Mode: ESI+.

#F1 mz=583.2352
583.232; 32 = C26H40NaO13+ precursor
523.213; 23 = C24H36NaO11+ loss of C2H4O2
463.191; 16
447.347; 6
403.170; 14 = C20H28NaO7+
343.152; 12 = C18H24NaO5+
283.131; 9 = C16H20NaO3+
221.137; 9 = C10H21O5+
201.127; 19 = C14H17O+
183.116; 10 = C14H15+
177.112; 25 = C8H17O4+
166.090; 7
159.117; 16 = C12H15+
155.086; 7 = C12H11+
143.085; 45 = C11H11+
133.101; 7
133.086; 56
131.086; 13 = C10H11+
124.081; 10
121.065; 8 = C8H9O+
119.085; 9 = C9H11+
117.070; 11 = C9H9+
105.070; 8 = C8H9+
102.068; 16
95.049; 21 = C6H7O+
93.070; 6 = C7H9+
91.054; 10 = C7H7+
89.060; 100 = C4H9O2+
87.044; 24 = C4H7O2+
83.049; 9 = C5H7O+
81.070; 12 = C6H9+
80.055; 17
79.054; 9 = C6H7+
73.065; 10 = C4H9O+
73.029; 37 = C3H5O2+
67.054; 9 = C5H7+
Best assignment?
Ion formula probably C26H40NaO13+. This scan alone may not settle the call. tR 4.7 min.

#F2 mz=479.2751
479.268; 8
462.249; 27 = C25H36NO7+ loss of NH3
419.263; 8
418.258; 67 = C24H36NO5+ loss of CH3NO2
409.275; 21
347.233; 23 = C20H31N2O3+
330.206; 48 = C20H28NO3+
312.195; 10 = C20H26NO2+
287.148; 8 = C14H23O6+
286.216; 34 = C19H28NO+
284.200; 8 = C19H26NO+
275.118; 8
255.097; 58 = C11H15N2O5+
146.060; 9 = C9H8NO+
145.101; 9 = C11H13+
135.116; 7 = C10H15+
133.086; 18
123.055; 100 = C6H7N2O+
119.086; 12 = C9H11+
115.039; 9 = C5H7O3+
109.101; 9 = C8H13+
107.085; 9 = C8H11+
106.029; 8 = C6H4NO+
100.112; 8 = C6H14N+
97.028; 8 = C5H5O2+
95.085; 12 = C7H11+
93.070; 12 = C7H9+
91.054; 8 = C7H7+
89.060; 25
86.096; 8 = C5H12N+
85.028; 14 = C4H5O2+
81.070; 14 = C6H9+
73.029; 8 = C3H5O2+
69.034; 17 = C4H5O+
67.055; 10 = C5H7+
57.034; 7 = C3H5O+
What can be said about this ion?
Ion formula probably C25H39N2O7+. tR 4.7 min.

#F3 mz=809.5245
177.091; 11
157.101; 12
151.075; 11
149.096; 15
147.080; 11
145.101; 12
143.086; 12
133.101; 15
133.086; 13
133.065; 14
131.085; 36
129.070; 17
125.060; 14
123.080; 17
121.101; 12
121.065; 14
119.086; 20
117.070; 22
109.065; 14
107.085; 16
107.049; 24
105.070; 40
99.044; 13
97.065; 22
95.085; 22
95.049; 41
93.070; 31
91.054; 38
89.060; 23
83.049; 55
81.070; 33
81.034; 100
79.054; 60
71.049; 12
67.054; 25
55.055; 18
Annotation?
Low-mass fragments fit 157.101 C12H13+, 149.096 C10H13O+, 145.101 C11H13+, 143.086 C11H11+, 131.085 C10H11+, 129.070 C10H9+, 125.060 C7H9O2+, 123.080 C8H11O+, 121.065 C8H9O+, 119.086 C9H11+, 117.070 C9H9+, 109.065 C7H9O+, 107.085 C8H11+, 107.049 C7H7O+, 105.070 C8H9+, 99.044 C5H7O2+, 97.065 C6H9O+, 95.085 C7H11+, 95.049 C6H7O+, 93.070 C7H9+, 91.054 C7H7+, 89.060 C4H9O2+, 83.049 C5H7O+, 81.070 C6H9+, 81.034 C5H5O+, 79.054 C6H7+, 71.049 C4H7O+, 67.054 C5H7+, 55.055 C4H7+. Commonly read as 91.054 (benzyl or tropylium), 89.060 (polyethylene glycol unit), though other structures fit. tR 4.7 min.

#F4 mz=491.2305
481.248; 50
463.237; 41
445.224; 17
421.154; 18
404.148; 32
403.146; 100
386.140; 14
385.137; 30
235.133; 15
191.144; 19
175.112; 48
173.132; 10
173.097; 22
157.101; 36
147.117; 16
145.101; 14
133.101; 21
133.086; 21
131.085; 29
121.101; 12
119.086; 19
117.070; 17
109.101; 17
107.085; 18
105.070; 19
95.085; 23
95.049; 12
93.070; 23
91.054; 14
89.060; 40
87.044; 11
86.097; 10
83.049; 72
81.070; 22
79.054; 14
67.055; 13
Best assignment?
Precursor loses CO to 463.237, CH2O2 to 445.224. Low-mass fragments fit 173.132 C13H17+, 157.101 C12H13+, 147.117 C11H15+, 145.101 C11H13+, 131.085 C10H11+, 119.086 C9H11+, 117.070 C9H9+, 109.101 C8H13+, 107.085 C8H11+, 105.070 C8H9+, 95.085 C7H11+, 95.049 C6H7O+, 93.070 C7H9+, 91.054 C7H7+, 89.060 C4H9O2+, 87.044 C4H7O2+, 86.097 C5H12N+, 83.049 C5H7O+, 81.070 C6H9+, 79.054 C6H7+, 67.055 C5H7+. Commonly read as 89.060 (polyethylene glycol unit), though other structures fit. tR 4.6 min.

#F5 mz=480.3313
462.250; 15
426.300; 61 = C27H40NO3+ loss of 3 H2O
419.262; 36
418.259; 51 = C24H36NO5+ loss of C3H10O
347.233; 20
337.253; 50 = C24H33O+
331.208; 19
330.206; 43
319.243; 24 = C24H31+
304.227; 12 = C19H30NO2+
287.220; 21
286.216; 43 = C19H28NO+
255.097; 48
227.142; 17 = C16H19O+
213.164; 15 = C16H21+
209.133; 17 = C16H17+
172.097; 15 = C8H14NO3+
159.117; 13 = C12H15+
146.060; 19 = C9H8NO+
145.101; 15 = C11H13+
133.101; 14
133.086; 15
131.086; 12 = C10H11+
124.059; 12
123.055; 100
119.086; 12 = C9H11+
115.075; 13 = C6H11O2+
107.086; 15 = C8H11+
95.086; 17 = C7H11+
93.070; 12 = C7H9+
90.055; 35 = C3H8NO2+
89.060; 39
85.028; 17 = C4H5O2+
81.070; 21 = C6H9+
69.070; 13 = C5H9+
59.050; 16 = C3H7O+
What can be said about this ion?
Ion formula C27H46NO6+; adduct and structure open. Likely class: Steroids and steroid derivatives. tR 4.6 min.

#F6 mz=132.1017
132.102; 5 = C6H14NO2+ precursor
122.019; 5
97.028; 4
88.023; 15
87.044; 5 = C4H7O2+ loss of C2H7N
86.096; 100 = C5H12N+ loss of CH2O2
79.018; 4
69.070; 6 = C5H9+ loss of CH5NO2
What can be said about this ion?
[M+H]+ of C6H13NO2; a weak lead is Leucine, CC(C)CC(N)C(=O)O or something close to it. Likely class: Carboxylic acids and derivatives. tR 4.7 min.
Ranked candidates for C6H13NO2 [M+H]+: Leucine, CC(C)CC(N)C(=O)O 0.50; Isoleucine, CCC(C)C(N)C(=O)O 0.08; Norleucine, CCCCC(N)C(=O)O 0.03; something else 0.39

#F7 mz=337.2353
319.241; 13
318.243; 22
301.215; 16 = C20H29O2+ loss of 2 H2O
277.141; 51
231.115; 11
213.164; 13
195.138; 12 = C12H19O2+
177.127; 12 = C12H17O+
171.117; 10 = C13H15+
161.133; 14 = C12H17+
159.116; 11 = C12H15+
157.101; 13 = C12H13+
145.101; 14 = C11H13+
143.086; 12 = C11H11+
138.091; 19
135.117; 14 = C10H15+
133.101; 21
131.086; 14 = C10H11+
122.068; 13
121.101; 16
121.065; 100 = C8H9O+
119.086; 19 = C9H11+
117.070; 12 = C9H9+
109.101; 16 = C8H13+
107.085; 22 = C8H11+
105.070; 20 = C8H9+
95.085; 27 = C7H11+
93.070; 29 = C7H9+
91.054; 12 = C7H7+
85.028; 60 = C4H5O2+
81.070; 28 = C6H9+
79.054; 15 = C6H7+
69.070; 14 = C5H9+
67.055; 17 = C5H7+
60.081; 11
55.055; 11 = C4H7+
Identity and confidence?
Ion formula probably C20H33O4+. tR 4.7 min.

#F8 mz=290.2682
290.268; 100 = C16H36NO3+ precursor
272.258; 4 = C16H34NO2+ loss of H2O
229.235; 4
228.232; 54 = C14H30NO+ loss of C2H6O2
153.127; 4 = C10H17O+
102.091; 8 = C5H12NO+
88.076; 12 = C4H10NO+
70.065; 4 = C4H8N+
Best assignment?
Likely 2-[decyl-[2-(2-hydroxyethoxy)ethyl]amino]ethanol, CCCCCCCCCCN(CCO)CCOCCO or a close isomer (C16H35NO3, [M+H]+). Likely class: Organonitrogen compounds. tR 4.6 min.
Ranked candidates for C16H35NO3 [M+H]+: 2-[decyl-[2-(2-hydroxyethoxy)ethyl]amino]ethanol, CCCCCCCCCCN(CCO)CCOCCO 0.73; something else 0.27

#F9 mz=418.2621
418.264; 8 = C21H40NO5S+ precursor
400.252; 26 = C21H38NO4S+ loss of H2O
391.110; 9
295.208; 18 = C18H31OS+
279.231; 70 = C18H31O2+
261.221; 10 = C18H29O+
195.138; 10 = C12H19O2+
193.158; 9 = C13H21O+
187.148; 8 = C14H19+
179.143; 10 = C12H19O+
177.127; 9 = C12H17O+
175.148; 13 = C13H19+
173.132; 11 = C13H17+
161.132; 19 = C12H17+
159.117; 13 = C12H15+
149.132; 10 = C11H17+
147.117; 11 = C11H15+
145.101; 9 = C11H13+
137.132; 23 = C10H17+
135.117; 14 = C10H15+
133.101; 15
123.117; 40 = C9H15+
122.027; 29 = C3H8NO2S+
121.101; 18
119.085; 15 = C9H11+
109.101; 52 = C8H13+
107.085; 16 = C8H11+
105.070; 11 = C8H9+
95.085; 96 = C7H11+
93.070; 15 = C7H9+
88.039; 39 = C3H6NO2+
83.086; 13 = C6H11+
81.070; 100 = C6H9+
79.054; 9 = C6H7+
69.070; 15 = C5H9+
67.054; 56 = C5H7+
Best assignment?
Likely formula C21H39NO5S ([M+H]+, ion C21H40NO5S+). tR 4.7 min.
Ranked candidates for C21H39NO5S [M+H]+: CCCCCC(O)C(CC=CCCCCCCCC(=O)O)SCC(N)C(=O)O (in silico) 0.12; something else 0.88

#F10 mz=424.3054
389.269; 20 = C24H37O4+ loss of H2O + NH3
371.258; 37 = C24H35O3+ loss of 2 H2O + NH3
354.251; 10
353.248; 100 = C24H33O2+ loss of H9NO3
336.240; 5
335.237; 50 = C24H31O+ loss of H11NO4
317.226; 22
311.200; 5 = C21H27O2+
297.184; 8
285.184; 6
271.169; 30
253.158; 19
245.153; 19
235.148; 18
227.143; 9 = C16H19O+
225.164; 7 = C17H21+
209.133; 9 = C16H17+
199.148; 5 = C15H19+
185.132; 5 = C14H17+
157.101; 4 = C12H13+
145.101; 6 = C11H13+
143.086; 5 = C11H11+
95.085; 6 = C7H11+
What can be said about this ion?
[M+NH4]+ of C24H38O5; best candidate, uncertain: 7-Ketodeoxycholic acid, CC(CCC(=O)O)C1CCC2C3C(=O)CC4CC(O)CCC4(C)C3CC(O)C12C. Likely class: Steroids and steroid derivatives. tR 4.6 min.
Ranked candidates for C24H38O5 [M+NH4]+: 7-Ketodeoxycholic acid, CC(CCC(=O)O)C1CCC2C3C(=O)CC4CC(O)CCC4(C)C3CC(O)C12C 0.67; something else 0.33

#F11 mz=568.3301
568.329; 20 = C30H50NO7S+ precursor
550.319; 13 = C30H48NO6S+ loss of H2O
532.307; 9 = C30H46NO5S+ loss of 2 H2O
514.298; 23 = C30H44NO4S+ loss of 3 H2O
447.348; 9 = C28H47O4+
411.288; 9 = C27H39O3+
393.278; 30 = C27H37O2+
283.171; 12
253.195; 22 = C19H25+
213.163; 11 = C16H21+
199.132; 16 = C11H19O3+
185.133; 10 = C14H17+
177.112; 23
171.117; 9 = C13H15+
159.117; 16 = C12H15+
147.117; 9 = C11H15+
145.101; 18 = C11H13+
133.101; 9
133.086; 55
131.086; 11 = C10H11+
124.080; 8
122.027; 9 = C3H8NO2S+
121.101; 10
119.086; 8 = C9H11+
109.101; 12 = C8H13+
107.086; 13 = C8H11+
105.070; 13 = C8H9+
102.067; 13
95.086; 15 = C7H11+
93.070; 10 = C7H9+
89.060; 100
87.044; 24 = C4H7O2+
81.070; 16 = C6H9+
80.054; 13
73.065; 10 = C4H9O+
73.029; 34 = C3H5O2+
What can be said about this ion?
Ion formula C30H50NO7S+; adduct and structure open. This scan alone may not settle the call. tR 4.6 min.

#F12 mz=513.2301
513.229; 100 = C23H38NaO11+ precursor
454.211; 6
453.209; 61 = C21H34NaO9+ loss of C2H4O2
393.187; 28 = C19H30NaO7+
337.235; 8 = C18H34NaO4+
333.166; 19 = C17H26NaO5+
273.145; 10 = C15H22NaO3+
191.143; 44 = C13H19O+
173.133; 24 = C13H17+
147.117; 46 = C11H15+
145.101; 39 = C11H13+
135.080; 5 = C9H11O+
133.101; 14
133.086; 9
131.085; 32 = C10H11+
131.071; 8 = C6H11O3+
130.086; 6
121.101; 8
119.085; 24 = C9H11+
117.070; 23 = C9H9+
111.080; 8 = C7H11O+
109.101; 7 = C8H13+
109.065; 11 = C7H9O+
107.086; 17 = C8H11+
105.070; 18 = C8H9+
95.085; 17 = C7H11+
93.070; 22 = C7H9+
91.054; 21 = C7H7+
89.060; 17 = C4H9O2+
85.028; 29 = C4H5O2+
83.049; 85 = C5H7O+
81.070; 20 = C6H9+
79.054; 14 = C6H7+
73.029; 7 = C3H5O2+
67.055; 15 = C5H7+
59.050; 7 = C3H7O+
Which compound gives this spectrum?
Likely formula C23H38O11 ([M+Na]+, ion C23H38NaO11+). Another ion of the same compound would help confirm this. tR 4.6 min.

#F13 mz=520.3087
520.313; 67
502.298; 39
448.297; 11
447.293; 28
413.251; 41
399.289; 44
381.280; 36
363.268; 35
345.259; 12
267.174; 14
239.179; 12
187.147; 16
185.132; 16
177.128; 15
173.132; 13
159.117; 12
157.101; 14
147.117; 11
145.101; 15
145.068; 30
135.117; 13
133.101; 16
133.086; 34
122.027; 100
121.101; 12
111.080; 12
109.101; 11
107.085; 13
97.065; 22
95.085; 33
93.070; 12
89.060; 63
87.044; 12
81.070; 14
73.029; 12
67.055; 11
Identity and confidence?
Precursor loses H2O to 502.298. Low-mass fragments fit 173.132 C13H17+, 159.117 C12H15+, 157.101 C12H13+, 147.117 C11H15+, 145.101 C11H13+, 135.117 C10H15+, 111.080 C7H11O+, 109.101 C8H13+, 107.085 C8H11+, 95.085 C7H11+, 93.070 C7H9+, 89.060 C4H9O2+, 87.044 C4H7O2+, 81.070 C6H9+, 73.029 C3H5O2+, 67.055 C5H7+. Commonly read as 89.060 (polyethylene glycol unit), though other structures fit. tR 4.6 min.

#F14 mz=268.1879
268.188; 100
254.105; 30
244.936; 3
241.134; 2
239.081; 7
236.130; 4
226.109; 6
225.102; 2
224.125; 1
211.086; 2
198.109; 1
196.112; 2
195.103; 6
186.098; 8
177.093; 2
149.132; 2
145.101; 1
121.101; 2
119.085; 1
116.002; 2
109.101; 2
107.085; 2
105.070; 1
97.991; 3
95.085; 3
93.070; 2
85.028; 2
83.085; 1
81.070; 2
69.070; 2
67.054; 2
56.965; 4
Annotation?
Ion formula C13H27NNaO3+; adduct and structure open. Another ion of the same compound would help confirm this. tR 4.7 min.

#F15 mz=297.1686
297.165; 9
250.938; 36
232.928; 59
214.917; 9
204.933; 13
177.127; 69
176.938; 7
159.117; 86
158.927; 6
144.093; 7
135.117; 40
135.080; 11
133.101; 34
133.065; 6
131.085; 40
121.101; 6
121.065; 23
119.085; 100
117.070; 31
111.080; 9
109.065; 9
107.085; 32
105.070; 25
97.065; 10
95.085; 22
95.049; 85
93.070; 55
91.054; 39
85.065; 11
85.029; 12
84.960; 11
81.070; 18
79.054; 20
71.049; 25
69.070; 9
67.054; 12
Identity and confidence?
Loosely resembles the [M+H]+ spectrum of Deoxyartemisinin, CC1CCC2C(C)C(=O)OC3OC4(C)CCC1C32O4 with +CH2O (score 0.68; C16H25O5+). Candidate ion formulas, none certain: C16H25O5+ (score 0.41, explains 86%). Precursor loses C6H10O5 to 135.117. Low-mass fragments fit 159.117 C12H15+, 135.117 C10H15+, 135.080 C9H11O+, 131.085 C10H11+, 121.065 C8H9O+, 119.085 C9H11+, 117.070 C9H9+, 111.080 C7H11O+, 109.065 C7H9O+, 107.085 C8H11+, 105.070 C8H9+, 97.065 C6H9O+, 95.085 C7H11+, 95.049 C6H7O+, 93.070 C7H9+, 91.054 C7H7+, 85.065 C5H9O+, 85.029 C4H5O2+, 81.070 C6H9+, 79.054 C6H7+, 71.049 C4H7O+, 69.070 C5H9+, 67.054 C5H7+. Commonly read as 91.054 (benzyl or tropylium), though other structures fit. tR 4.7 min.

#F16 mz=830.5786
407.279; 28 = C24H39O5+
389.269; 56 = C24H37O4+
371.258; 37 = C24H35O3+
353.248; 87 = C24H33O2+
335.237; 32 = C24H31O+
271.169; 17 = C18H23O2+
175.112; 13 = C12H15O+
157.101; 15 = C12H13+
149.096; 14 = C10H13O+
145.101; 14 = C11H13+
143.086; 11 = C11H11+
133.101; 16
133.065; 14 = C9H9O+
131.085; 42 = C10H11+
129.070; 16 = C10H9+
125.060; 15 = C7H9O2+
123.080; 20 = C8H11O+
121.101; 14
121.065; 14 = C8H9O+
119.086; 21 = C9H11+
117.070; 20 = C9H9+
109.065; 15 = C7H9O+
107.085; 16 = C8H11+
107.049; 27 = C7H7O+
105.070; 39 = C8H9+
97.065; 24 = C6H9O+
95.086; 27 = C7H11+
95.049; 44 = C6H7O+
93.070; 34 = C7H9+
91.054; 42 = C7H7+
83.049; 57 = C5H7O+
81.070; 35 = C6H9+
81.034; 100 = C5H5O+
79.054; 63 = C6H7+
67.055; 22 = C5H7+
55.055; 19 = C4H7+
Best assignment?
Ion formula probably C48H80NO10+. Another ion of the same compound would help confirm this. tR 4.6 min.

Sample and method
Sample origin: Homo sapiens
Mass spectrometer: Q Exactive
Study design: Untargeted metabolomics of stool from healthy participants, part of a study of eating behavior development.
Method: C18 RP-UHPLC, Q Exactive, positive mode
Extract: ethanol-water (9:1)
Material: stool
Clinical group: healthy
Project: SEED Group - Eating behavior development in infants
Tags: Metabolomics
Accession: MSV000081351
